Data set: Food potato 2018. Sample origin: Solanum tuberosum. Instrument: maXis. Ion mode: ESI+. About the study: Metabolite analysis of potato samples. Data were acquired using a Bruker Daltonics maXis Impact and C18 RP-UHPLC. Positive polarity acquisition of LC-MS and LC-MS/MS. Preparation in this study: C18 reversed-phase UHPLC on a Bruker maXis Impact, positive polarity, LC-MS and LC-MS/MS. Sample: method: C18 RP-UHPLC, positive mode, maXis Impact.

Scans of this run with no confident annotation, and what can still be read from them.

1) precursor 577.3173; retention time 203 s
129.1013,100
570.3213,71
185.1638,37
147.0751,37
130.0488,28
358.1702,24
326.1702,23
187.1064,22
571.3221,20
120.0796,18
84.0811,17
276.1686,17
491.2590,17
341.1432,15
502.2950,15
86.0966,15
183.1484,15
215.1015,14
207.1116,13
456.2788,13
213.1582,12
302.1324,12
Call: Fragments with one fitting formula: 86.0966 C5H12N+, 84.0811 C5H10N+.

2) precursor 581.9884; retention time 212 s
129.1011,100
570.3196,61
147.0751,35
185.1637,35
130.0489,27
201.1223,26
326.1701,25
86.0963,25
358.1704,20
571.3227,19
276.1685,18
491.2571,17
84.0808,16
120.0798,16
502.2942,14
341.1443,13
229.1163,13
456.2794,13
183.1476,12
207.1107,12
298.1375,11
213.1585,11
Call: Fragments with one fitting formula: 86.0963 C5H12N+, 84.0808 C5H10N+.

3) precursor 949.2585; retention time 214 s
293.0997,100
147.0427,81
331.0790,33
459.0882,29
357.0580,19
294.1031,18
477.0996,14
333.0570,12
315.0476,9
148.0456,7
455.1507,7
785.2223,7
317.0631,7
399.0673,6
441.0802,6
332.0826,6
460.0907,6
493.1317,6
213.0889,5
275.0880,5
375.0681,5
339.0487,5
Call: Ion formula probably C43H49O24+.

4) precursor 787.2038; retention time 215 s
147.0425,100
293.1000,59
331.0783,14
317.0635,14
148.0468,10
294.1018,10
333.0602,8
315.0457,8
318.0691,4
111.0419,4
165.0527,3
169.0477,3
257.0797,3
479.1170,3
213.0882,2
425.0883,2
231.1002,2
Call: Ion formula probably C37H39O19+.

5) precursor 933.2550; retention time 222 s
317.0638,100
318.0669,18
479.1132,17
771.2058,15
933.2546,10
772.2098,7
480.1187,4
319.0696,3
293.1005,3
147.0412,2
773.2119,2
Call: Neutral losses: C6H10O5 to 771.2058. [M]+ of C43H49O23; probably Petunidin-3-coumaroyl rutinoside-5-glucoside, COc1cc(-c2[o+]c3cc(O)cc(OC4OC(CO)C(O)C(O)C4O)c3cc2OC2OC(COC3OC(C)C(OC(=O)C=Cc4ccc(O)cc4)C(O)C3O)C(O)C(O)C2O)cc(O)c1O or a near isomer. Likely class: Flavonoids.
Candidates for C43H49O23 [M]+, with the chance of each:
0.77 Petunidin-3-coumaroyl rutinoside-5-glucoside, COc1cc(-c2[o+]c3cc(O)cc(OC4OC(CO)C(O)C(O)C4O)c3cc2OC2OC(COC3OC(C)C(OC(=O)C=Cc4ccc(O)cc4)C(O)C3O)C(O)C(O)C2O)cc(O)c1O
0.05 COc1cc(-c2[o+]c3cc(O)cc(OC4OC(CO)C(O)C(O)C4O)c3cc2OC2OC(COC3OC(C)C(O)C(O)C3O)C(O)C(OC(=O)C=Cc3ccc(O)cc3)C2O)cc(O)c1O
0.03 COc1cc(-c2[o+]c3cc(O)cc(OC4OC(O)C(O)C(O)C4CO)c3cc2OC2OC(COC3OC(C)C(OC(=O)C=Cc4ccc(O)cc4)C(O)C3O)C(O)C(O)C2O)cc(O)c1O
0.15 not listed

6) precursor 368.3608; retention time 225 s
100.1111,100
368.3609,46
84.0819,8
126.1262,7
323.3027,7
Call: Main product ions: 126.1262 C8H16N+, 100.1111 C6H14N+, 84.0819 C5H10N+. C22H46N3O+; most likely C22H45N3O as [M+H]+. No structure assigned.
Candidates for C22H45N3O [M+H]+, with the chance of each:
0.20 C=CCCCCCCCC(=O)N(CCCCN(C)C)CCCCN(C)C (in silico)
0.80 not listed

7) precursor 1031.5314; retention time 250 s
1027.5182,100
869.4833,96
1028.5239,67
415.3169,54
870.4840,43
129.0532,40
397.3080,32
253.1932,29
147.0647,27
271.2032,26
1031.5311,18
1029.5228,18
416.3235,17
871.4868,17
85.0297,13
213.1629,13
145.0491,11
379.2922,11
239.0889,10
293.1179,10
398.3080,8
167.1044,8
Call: Neutral losses: C6H10O5 to 869.4833. C51H83O21+; most likely C51H84O22 as [M+H-H2O]+. No structure assigned. Likely class: Steroids and steroid derivatives. A better scan would help confirm this.
Candidates, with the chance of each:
0.25 Protodioscin, CC(CCC1(O)OC2CC3C4CC=C5CC(OC6OC(CO)C(OC7OC(C)C(O)C(O)C7O)C(O)C6OC6OC(C)C(O)C(O)C6O)CCC5(C)C4CCC3(C)C2C1C)COC1OC(CO)C(O)C(O)C1O as [M+H-H2O]+
0.07 Pseudoprotodioscin, CC1=C(CCC(C)COC2OC(CO)C(O)C(O)C2O)OC2CC3C4CC=C5CC(OC6OC(CO)C(OC7OC(C)C(O)C(O)C7O)C(O)C6OC6OC(C)C(O)C(O)C6O)CCC5(C)C4CCC3(C)C12 as [M+H]+
0.07 CC1=C(CCC(C)COC2OC(CO)C(O)C(O)C2O)OC2CC3C4CC=C5CC(OC6OC(CO)C(O)C(OC7OC(C)C(O)C(O)C7O)C6OC6OC(C)C(O)C(O)C6O)CCC5(C)C4CCC3(C)C12 as [M+H]+
0.04 CC(CCC1(O)OC2CC3C4CC=C5CC(OC6OC(CO)C(O)C(OC7OC(C)C(O)C(O)C7O)C6OC6OC(C)C(O)C(O)C6O)CCC5(C)C4CCC3(C)C2C1C)COC1OC(CO)C(O)C(O)C1O as [M+H-H2O]+
0.57 not listed

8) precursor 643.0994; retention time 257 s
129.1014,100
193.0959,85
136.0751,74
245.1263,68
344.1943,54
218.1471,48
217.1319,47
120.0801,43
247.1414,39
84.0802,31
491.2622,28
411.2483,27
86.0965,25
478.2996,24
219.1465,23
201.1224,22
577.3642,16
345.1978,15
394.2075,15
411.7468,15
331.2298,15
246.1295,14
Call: Fragments with one fitting formula: 86.0965 C5H12N+, 84.0802 C5H10N+.
